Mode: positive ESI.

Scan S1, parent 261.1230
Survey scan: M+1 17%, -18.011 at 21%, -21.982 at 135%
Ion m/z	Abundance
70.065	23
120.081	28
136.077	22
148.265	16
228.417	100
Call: Composition C14H17N2O3+; not identified further. Much of the strong signal is not assigned to this ion. tR 1147 s. CE 50.

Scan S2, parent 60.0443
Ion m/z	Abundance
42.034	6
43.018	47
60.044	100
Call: Composition C2H6NO+; not identified further. (p = 0.99). tR 1148 s. CE 50.
Fragment ions: 42.034 = C2H4N+ loss of H2O; 43.018 = C2H3O+ loss of NH3; 60.044 = C2H6NO+ precursor

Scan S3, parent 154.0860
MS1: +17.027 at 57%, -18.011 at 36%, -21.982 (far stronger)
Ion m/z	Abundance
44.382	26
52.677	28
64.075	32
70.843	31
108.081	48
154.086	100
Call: Composition C8H12NO2+; not identified further. A better scan would help confirm this. tR 1148 s. CE 50.

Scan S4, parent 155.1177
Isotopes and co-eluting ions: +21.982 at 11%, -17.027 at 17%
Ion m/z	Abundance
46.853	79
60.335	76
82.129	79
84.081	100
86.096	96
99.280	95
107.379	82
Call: Composition C8H15N2O+; not identified further. Much of the strong signal is not assigned to this ion. tR 1148 s. CE 50.

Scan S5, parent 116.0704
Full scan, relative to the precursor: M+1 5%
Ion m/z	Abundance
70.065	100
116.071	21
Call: Likely Proline, O=C(O)C1CCCN1 (C5H9NO2, [M+H]+). A better scan would help confirm this. (p = 0.84). tR 1149 s. CE 50.
Ranked candidates for C5H9NO2 [M+H]+: 0.84 Proline, O=C(O)C1CCCN1; 0.16 other
Fragment ions: 70.065 = C4H8N+ pyrrolinium (proline/pyrrolidine immonium); 116.071 = C5H10NO2+ precursor

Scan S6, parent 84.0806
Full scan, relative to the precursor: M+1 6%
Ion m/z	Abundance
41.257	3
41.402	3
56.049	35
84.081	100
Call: Likely formula C5H9N ([M+H]+, ion C5H10N+). A better scan would help confirm this. (p = 0.78). tR 1149 s. CE 50.
Ranked candidates for C5H9N [M+H]+: 0.13 Pentanenitrile, CCCCC#N; 0.87 other
Fragment ions: 56.049 = C3H6N+ loss of C2H4; 84.081 = C5H10N+ precursor

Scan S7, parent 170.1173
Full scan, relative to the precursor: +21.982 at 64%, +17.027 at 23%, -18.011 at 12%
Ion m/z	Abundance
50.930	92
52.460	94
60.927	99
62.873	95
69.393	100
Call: Composition C9H16NO2+; not identified further. A better scan would help confirm this. Much of the strong signal is not assigned to this ion. tR 1149 s. CE 50.

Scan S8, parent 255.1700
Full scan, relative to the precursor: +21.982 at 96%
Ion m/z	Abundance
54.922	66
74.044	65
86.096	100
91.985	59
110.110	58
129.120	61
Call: Tentative composition C13H23N2O3+. A better scan would help confirm this. Much of the strong signal is not assigned to this ion. tR 1149 s. CE 50.

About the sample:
Organism or sample type: Escherichia coli
Instrument: Thermo Orbitrap Exploris 240
Dose: 4x MIC
Material: culture supernatant
Time: 0 h
Strain: clinical isolate
Project: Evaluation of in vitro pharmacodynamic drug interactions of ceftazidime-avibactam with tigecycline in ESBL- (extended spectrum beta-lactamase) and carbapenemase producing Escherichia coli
